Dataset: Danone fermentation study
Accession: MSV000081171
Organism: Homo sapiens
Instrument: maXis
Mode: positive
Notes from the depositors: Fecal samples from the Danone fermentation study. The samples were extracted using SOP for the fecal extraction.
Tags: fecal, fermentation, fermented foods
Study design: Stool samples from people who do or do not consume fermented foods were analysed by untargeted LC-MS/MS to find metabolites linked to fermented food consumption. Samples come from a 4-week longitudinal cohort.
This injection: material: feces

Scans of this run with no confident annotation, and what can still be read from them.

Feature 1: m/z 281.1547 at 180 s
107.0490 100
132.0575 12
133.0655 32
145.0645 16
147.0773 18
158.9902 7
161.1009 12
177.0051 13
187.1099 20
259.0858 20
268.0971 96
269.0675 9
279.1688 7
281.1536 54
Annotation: Ion formula probably C19H21O2+.

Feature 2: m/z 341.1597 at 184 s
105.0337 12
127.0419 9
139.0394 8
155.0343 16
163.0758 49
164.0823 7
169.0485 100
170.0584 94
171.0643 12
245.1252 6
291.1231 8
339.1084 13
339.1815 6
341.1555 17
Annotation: Ion formula probably C17H25O7+. This scan alone may not settle the call.

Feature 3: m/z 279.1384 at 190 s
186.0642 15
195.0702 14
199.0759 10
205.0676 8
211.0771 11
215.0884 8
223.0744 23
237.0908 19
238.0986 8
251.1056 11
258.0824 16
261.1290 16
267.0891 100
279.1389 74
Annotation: Likely formula C19H18O2 ([M+H]+, ion C19H19O2+).

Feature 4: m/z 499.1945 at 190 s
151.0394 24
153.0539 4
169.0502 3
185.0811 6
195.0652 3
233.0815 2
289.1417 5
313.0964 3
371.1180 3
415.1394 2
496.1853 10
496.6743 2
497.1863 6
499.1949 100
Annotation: Likely formula C25H32O9 ([M+Na]+, ion C25H32NaO9+). This ion alone may not settle the call. (p = 0.80).
Peak formulas, by exact mass: 499.1949 precursor; 415.1394 C22H23O8+; 233.0815 C13H13O4+; 195.0652 C10H11O4+; 185.0811 C9H13O4+; 169.0502 C8H9O4+; 153.0539 C8H9O3+; 151.0394 C8H7O3+

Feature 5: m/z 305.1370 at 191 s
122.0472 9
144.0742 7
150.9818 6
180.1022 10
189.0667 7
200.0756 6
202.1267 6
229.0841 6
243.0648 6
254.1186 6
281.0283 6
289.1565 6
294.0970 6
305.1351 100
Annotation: Ion formula probably C15H22NaO5+. This scan alone may not settle the call.

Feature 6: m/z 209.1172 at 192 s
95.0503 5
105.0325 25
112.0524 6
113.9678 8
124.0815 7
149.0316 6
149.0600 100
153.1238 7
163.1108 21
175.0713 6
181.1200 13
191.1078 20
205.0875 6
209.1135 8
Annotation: Likely formula C12H16O3 ([M+H]+, ion C12H17O3+). This scan alone may not settle the call. (p = 0.88).
Peak formulas, by exact mass: 163.1108 C11H15O+; 149.0600 C9H9O2+

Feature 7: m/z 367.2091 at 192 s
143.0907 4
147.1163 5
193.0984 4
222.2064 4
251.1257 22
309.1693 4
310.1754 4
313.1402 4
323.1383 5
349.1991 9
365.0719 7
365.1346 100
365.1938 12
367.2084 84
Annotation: Ion formula probably C18H32NaO6+.

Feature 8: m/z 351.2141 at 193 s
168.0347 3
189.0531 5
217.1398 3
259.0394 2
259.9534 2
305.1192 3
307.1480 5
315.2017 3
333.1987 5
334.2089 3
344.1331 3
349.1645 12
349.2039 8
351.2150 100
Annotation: Ion formula probably C20H31O5+. This scan alone may not settle the call.

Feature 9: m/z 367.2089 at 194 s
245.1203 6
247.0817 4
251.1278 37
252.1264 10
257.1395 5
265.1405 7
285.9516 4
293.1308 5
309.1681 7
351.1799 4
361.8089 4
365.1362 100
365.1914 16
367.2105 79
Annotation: Ion formula probably C18H32NaO6+. This scan alone may not settle the call.

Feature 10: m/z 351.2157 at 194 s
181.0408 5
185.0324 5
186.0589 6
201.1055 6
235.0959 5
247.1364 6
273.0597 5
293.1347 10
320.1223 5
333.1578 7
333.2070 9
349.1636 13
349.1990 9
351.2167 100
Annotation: Ion formula probably C20H31O5+.

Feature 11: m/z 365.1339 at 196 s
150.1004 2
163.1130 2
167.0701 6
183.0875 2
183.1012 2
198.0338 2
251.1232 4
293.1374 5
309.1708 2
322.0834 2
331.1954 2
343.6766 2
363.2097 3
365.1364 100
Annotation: Formula candidates: C17H21N2O7+ 0.26.

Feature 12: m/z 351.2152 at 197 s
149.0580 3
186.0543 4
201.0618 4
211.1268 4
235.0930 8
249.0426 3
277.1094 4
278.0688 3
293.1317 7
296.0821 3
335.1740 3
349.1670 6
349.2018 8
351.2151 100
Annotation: Ion formula probably C20H31O5+. This scan alone may not settle the call.

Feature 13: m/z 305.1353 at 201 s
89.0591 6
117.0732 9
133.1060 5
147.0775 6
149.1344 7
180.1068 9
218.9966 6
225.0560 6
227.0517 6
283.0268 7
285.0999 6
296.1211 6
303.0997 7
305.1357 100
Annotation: Ion formula probably C15H22NaO5+. This scan alone may not settle the call.

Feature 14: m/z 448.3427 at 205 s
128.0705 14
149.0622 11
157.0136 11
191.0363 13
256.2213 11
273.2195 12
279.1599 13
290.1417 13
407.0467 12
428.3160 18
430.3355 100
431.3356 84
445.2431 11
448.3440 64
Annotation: Ion formula probably C27H46NO4+.

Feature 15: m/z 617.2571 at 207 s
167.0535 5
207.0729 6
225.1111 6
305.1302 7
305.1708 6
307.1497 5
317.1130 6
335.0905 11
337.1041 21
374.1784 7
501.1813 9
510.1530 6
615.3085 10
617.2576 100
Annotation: Ion formula probably C30H42NaO12+. This scan alone may not settle the call.

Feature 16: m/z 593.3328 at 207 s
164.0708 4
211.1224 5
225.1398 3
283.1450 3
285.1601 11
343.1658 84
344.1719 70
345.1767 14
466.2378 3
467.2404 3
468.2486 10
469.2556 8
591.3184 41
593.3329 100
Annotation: Likely formula C33H44N4O6 ([M+H]+, ion C33H45N4O6+). (p = 0.86).
Peak formulas, by exact mass: 593.3329 precursor; 468.2486 C26H34N3O5+; 344.1719 C19H24N2O4+•; 343.1658 C19H23N2O4+; 285.1601 C17H21N2O2+; 211.1224 C14H15N2+; 164.0708 C9H10NO2+
Ranked candidates for C33H44N4O6 [M+H]+: CCC1=C(C)C(=O)NC1CC1=NC(=Cc2[nH]c(CC3NC(=O)C(CC)C3C)c(C)c2CCC(=O)O)C(CCC(=O)O)=C1C (in silico) (0.12); CCC=C(C)C(Cc1[nH]c(C=C2N=C(CC3NC(=O)C(C)=C3CC)C(C)=C2CCC(=O)O)c(CCC(=O)O)c1C)NC=O (0.04); none of these (0.84)

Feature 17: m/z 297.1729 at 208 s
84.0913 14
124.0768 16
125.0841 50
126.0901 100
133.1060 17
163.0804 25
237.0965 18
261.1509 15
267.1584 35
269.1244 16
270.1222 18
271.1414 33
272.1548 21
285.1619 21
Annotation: Losses from the precursor: 2 H2O to 261.1509.

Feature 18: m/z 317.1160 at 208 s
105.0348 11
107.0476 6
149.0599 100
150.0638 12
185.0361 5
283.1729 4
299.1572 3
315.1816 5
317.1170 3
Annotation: Likely formula C15H21ClO5 ([M+H]+, ion C15H22ClO5+). This scan alone may not settle the call. (p = 0.79).
Peak formulas, by exact mass: 317.1170 precursor; 185.0361 C9H10ClO2+; 149.0599 C9H9O2+
Ranked candidates for C15H21ClO5 [M+H]+: 2-[2-[2-(2-chloroethoxy)ethoxy]ethoxy]ethyl benzoate, O=C(OCCOCCOCCOCCCl)c1ccccc1 (in silico) (0.10); none of these (0.90)

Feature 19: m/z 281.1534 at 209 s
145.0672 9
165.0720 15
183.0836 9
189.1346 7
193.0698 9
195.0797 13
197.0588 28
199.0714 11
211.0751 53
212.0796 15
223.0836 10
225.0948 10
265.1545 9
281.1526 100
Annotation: The ion is C19H21O2+.

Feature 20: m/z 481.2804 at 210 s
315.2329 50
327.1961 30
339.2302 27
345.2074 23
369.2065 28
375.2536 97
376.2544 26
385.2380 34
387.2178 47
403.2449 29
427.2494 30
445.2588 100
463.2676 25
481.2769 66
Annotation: Likely formula C26H40O8 ([M+H]+, ion C26H41O8+). (p = 0.79).
Peak formulas, by exact mass: 481.2769 precursor; 463.2676 C26H39O7+; 445.2588 C26H37O6+; 427.2494 C26H35O5+; 387.2178 C23H31O5+; 385.2380 C24H33O4+; 375.2536 C23H35O4+; 369.2065 C23H29O4+; 345.2074 C21H29O4+; 339.2302 C23H31O2+; 315.2329 C21H31O2+

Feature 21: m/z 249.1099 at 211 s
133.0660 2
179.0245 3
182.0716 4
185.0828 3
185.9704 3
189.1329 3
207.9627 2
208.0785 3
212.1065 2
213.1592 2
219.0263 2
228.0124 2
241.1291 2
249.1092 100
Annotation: Ion formula probably C12H18NaO4+. This scan alone may not settle the call.

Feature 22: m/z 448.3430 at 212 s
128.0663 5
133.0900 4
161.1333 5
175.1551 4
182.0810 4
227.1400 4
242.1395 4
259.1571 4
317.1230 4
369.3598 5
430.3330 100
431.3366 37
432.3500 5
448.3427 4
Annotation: Ion formula probably C27H46NO4+. Class: Steroids and steroid derivatives. (p = 0.89).
Peak formulas, by exact mass: 448.3427 precursor; 430.3330 C27H44NO3+; 242.1395 C12H20NO4+; 161.1333 C12H17+

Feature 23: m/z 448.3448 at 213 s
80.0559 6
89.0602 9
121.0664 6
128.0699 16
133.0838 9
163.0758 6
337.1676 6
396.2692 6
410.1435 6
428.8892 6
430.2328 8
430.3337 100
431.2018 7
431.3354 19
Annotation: Ion formula probably C27H46NO4+. This scan alone may not settle the call. (p = 0.80).
Peak formulas, by exact mass: 430.3337 C27H44NO3+; 163.0758 C10H11O2+; 128.0699 C6H10NO2+

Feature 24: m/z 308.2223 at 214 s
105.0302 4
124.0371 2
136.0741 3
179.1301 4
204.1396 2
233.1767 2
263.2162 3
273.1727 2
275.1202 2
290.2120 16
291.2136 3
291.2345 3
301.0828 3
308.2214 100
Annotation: Likely formula C18H29NO3 ([M+H]+, ion C18H30NO3+).

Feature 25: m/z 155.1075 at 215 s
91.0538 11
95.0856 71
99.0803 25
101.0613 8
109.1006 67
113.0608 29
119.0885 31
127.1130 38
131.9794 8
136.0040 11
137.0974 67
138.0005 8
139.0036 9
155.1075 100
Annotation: The ion is C9H15O2+. This scan alone may not settle the call.

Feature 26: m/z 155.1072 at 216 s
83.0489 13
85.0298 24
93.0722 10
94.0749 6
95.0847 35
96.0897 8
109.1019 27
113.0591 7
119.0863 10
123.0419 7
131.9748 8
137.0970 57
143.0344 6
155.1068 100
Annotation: Likely formula C9H14O2 ([M+H]+, ion C9H15O2+). This scan alone may not settle the call. (p = 0.85).
Peak formulas, by exact mass: 155.1068 precursor; 137.0970 C9H13O+; 119.0863 C9H11+; 113.0591 C6H9O2+; 109.1019 C8H13+; 95.0847 C7H11+; 83.0489 C5H7O+
Ranked candidates for C9H14O2 [M+H]+: 5-pent-1-enyloxolan-2-one, CCCC=CC1CCC(=O)O1 (0.13); 5-(3-methylbut-1-enyl)oxolan-2-one, CC(C)C=CC1CCC(=O)O1 (0.04); none of these (0.83)

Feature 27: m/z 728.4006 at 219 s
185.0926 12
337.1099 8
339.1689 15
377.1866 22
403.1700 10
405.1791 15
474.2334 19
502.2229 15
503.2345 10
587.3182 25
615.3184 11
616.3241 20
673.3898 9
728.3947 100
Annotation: Ion formula probably C36H54N7O9+. This scan alone may not settle the call. (p = 0.71).
Peak formulas, by exact mass: 728.3947 precursor; 673.3898 C34H53N6O8+; 615.3184 C35H43N4O6+; 502.2229 C19H32N7O9+; 403.1700 C17H27N2O9+; 377.1866 C23H25N2O3+; 185.0926 C8H13N2O3+
Ranked candidates for C36H53N7O9 [M+H]+: CC(C)CC1NC(=O)C(Cc2ccc(O)cc2)NC(=O)CNC(=O)C(CO)NC(=O)C2CCCN2C(=O)C2CCCN2C(=O)C(CC(C)C)NC1=O (0.14); Citrusin III, CC(C)CC1NC(=O)C2CCCN2C(=O)C(CO)NC(=O)CNC(=O)C(Cc2ccc(O)cc2)NC(=O)C2CCCN2C(=O)C(CC(C)C)NC1=O (0.07); none of these (0.79)

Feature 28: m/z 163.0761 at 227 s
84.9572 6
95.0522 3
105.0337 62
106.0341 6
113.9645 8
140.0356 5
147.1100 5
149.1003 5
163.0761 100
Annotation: Ion formula probably C10H11O2+. (p = 0.71).
Peak formulas, by exact mass: 163.0761 precursor; 105.0337 C7H5O+
Ranked candidates for C10H12O3 [M+H-H2O]+: CC(C)C(=O)c1ccc(O)c(O)c1 (0.30); none of these (0.70)

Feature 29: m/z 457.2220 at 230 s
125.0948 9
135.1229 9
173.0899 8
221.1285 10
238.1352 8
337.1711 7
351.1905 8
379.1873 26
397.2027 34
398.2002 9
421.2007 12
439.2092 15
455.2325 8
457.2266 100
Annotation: Losses from the precursor: 2 H2O to 421.2007, C2H4O2 to 397.2027.
